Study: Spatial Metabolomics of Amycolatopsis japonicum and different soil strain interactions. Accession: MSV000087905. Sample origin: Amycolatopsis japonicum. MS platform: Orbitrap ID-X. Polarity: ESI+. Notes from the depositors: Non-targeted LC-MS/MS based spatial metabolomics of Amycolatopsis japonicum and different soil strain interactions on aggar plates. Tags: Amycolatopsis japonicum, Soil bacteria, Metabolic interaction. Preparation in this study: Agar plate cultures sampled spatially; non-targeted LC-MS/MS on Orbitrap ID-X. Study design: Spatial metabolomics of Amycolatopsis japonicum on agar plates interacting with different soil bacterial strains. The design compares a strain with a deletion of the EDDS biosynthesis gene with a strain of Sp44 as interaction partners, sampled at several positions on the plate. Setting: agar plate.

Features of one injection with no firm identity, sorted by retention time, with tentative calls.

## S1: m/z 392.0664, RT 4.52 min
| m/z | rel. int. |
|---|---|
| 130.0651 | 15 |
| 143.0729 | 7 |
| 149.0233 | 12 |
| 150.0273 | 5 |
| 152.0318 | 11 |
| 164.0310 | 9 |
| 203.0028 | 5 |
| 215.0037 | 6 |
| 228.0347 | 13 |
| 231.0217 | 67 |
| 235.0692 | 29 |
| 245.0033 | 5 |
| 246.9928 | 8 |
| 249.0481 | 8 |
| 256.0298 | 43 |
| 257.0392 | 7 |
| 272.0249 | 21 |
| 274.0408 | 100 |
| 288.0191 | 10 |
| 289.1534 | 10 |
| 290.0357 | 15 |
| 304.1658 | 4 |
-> Low-mass fragments fit 130.0651 C9H8N+.

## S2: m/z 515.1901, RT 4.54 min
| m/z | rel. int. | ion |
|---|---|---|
| 70.0650 | 8 | C4H8N+ |
| 72.0804 | 7 | C4H10N+ |
| 86.0963 | 14 | C5H12N+ |
| 243.0998 | 10 | C13H16NaO3+ |
| 269.0898 | 100 | C13H14N2NaO3+ |
| 368.1421 | 7 |  |
| 469.0511 | 4 |  |
-> Likely N-Acetyltryptophan, CC(=O)NC(Cc1c[nH]c2ccccc12)C(=O)O (C13H14N2O3, [2M+Na]+). Class: Carboxylic acids and derivatives. This ion alone may not settle the call. (p = 0.81)

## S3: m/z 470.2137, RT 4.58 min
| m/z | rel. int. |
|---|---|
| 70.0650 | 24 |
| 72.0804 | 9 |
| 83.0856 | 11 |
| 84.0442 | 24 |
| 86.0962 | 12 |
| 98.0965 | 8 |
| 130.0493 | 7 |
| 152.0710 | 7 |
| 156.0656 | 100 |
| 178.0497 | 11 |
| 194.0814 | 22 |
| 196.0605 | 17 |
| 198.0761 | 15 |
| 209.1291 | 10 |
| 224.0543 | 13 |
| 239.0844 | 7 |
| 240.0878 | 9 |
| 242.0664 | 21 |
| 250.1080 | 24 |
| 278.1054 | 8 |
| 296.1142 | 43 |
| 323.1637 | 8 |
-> Low-mass fragments fit 156.0656 C7H10NO3+, 152.0710 C8H10NO2+, 130.0493 C5H8NO3+, 98.0965 C6H12N+, 86.0962 C5H12N+, 84.0442 C4H6NO+, 83.0856 C6H11+, 72.0804 C4H10N+, 70.0650 C4H8N+.

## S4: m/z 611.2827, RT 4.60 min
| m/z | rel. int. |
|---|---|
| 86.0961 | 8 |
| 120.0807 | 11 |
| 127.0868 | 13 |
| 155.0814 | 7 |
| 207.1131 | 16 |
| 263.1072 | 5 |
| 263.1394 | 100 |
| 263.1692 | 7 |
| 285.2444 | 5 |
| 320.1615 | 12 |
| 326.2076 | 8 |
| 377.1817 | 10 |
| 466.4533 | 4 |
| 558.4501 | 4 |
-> Low-mass fragments fit 155.0814 C7H11N2O2+, 127.0868 C6H11N2O+, 120.0807 C8H10N+, 86.0961 C5H12N+.

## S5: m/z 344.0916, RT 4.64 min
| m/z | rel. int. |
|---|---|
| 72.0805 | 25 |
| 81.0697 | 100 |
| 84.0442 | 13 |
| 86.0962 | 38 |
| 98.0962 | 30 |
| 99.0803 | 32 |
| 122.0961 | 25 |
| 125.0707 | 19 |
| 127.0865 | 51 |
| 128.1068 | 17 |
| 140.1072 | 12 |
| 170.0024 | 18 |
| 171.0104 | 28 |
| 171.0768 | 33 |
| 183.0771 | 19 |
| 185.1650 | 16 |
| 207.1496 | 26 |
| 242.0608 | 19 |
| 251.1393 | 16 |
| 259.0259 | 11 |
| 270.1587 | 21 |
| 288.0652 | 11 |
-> Ranked ion formulas (unconfirmed): C13H18N3O6S+ (78% of fragment height). Low-mass fragments fit 171.0768 C7H11N2O3+, 140.1072 C8H14NO+, 128.1068 C7H14NO+, 127.0865 C6H11N2O+, 125.0707 C6H9N2O+, 122.0961 C8H12N+, 99.0803 C6H11O+, 98.0962 C6H12N+, 86.0962 C5H12N+, 84.0442 C4H6NO+, 81.0697 C6H9+, 72.0805 C4H10N+.

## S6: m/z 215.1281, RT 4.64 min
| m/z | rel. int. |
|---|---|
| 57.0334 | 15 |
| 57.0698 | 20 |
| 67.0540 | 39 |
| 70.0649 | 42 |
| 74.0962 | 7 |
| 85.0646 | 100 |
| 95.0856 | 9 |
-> Low-mass fragments fit 95.0856 C7H11+, 85.0646 C5H9O+, 74.0962 C4H12N+, 70.0649 C4H8N+, 67.0540 C5H7+, 57.0698 C4H9+, 57.0334 C3H5O+.

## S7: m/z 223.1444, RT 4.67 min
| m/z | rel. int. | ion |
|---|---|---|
| 55.0541 | 31 | C4H7+ |
| 69.0333 | 8 | C4H5O+ |
| 69.0697 | 5 | C5H9+ |
| 79.0542 | 7 | C6H7+ |
| 83.0126 | 6 | C4H3O2+ |
| 93.0693 | 6 | C7H9+ |
| 107.0848 | 5 | C8H11+ |
| 111.0441 | 6 | C6H7O2+ |
| 117.0699 | 4 | C9H9+ |
| 125.0233 | 5 |  |
| 125.0590 | 5 | C7H9O2+ loss of C5H10N2 |
| 139.0503 | 100 | C6H7N2O2+ loss of C6H12 |
| 141.0549 | 6 |  |
| 149.0959 | 5 | C10H13O+ loss of C2H6N2O |
| 151.1227 | 6 | C9H15N2+ loss of C3H4O2 |
| 153.0550 | 5 |  |
| 177.1032 | 6 |  |
| 177.1389 | 10 | C11H17N2+ loss of CH2O2 |
| 181.0982 | 6 |  |
| 223.1449 | 12 | precursor |
-> Tentative composition C12H19N2O2+. (p = 0.85)

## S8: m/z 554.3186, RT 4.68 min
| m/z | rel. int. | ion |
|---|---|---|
| 126.0550 | 4 | C6H8NO2+ |
| 166.0972 | 8 | C8H12N3O+ |
| 229.1552 | 56 | C11H21N2O3+ |
| 326.2083 | 100 |  |
| 380.2169 | 8 | C19H30N3O5+ |
| 398.2309 | 7 | C24H32NO4+ |
| 536.3351 | 16 |  |
-> Ion C26H44N5O8+, likely [M+H]+ of C26H43N5O8; structure open. (p = 0.87).
Ranked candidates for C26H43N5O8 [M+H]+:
CCC(C)C(NC(=O)C1CCCN1C(=O)C1CCCN1C(=O)C(NC(=O)C(N)CC(=O)O)C(C)CC)C(=O)O (in silico), p=8%
CCC(C)C(NC(=O)C(N)CC(=O)O)C(=O)N1CCCC1C(=O)N1CCCC1C(=O)NC(CC(C)C)C(=O)O (in silico), p=3%
something else, p=89%
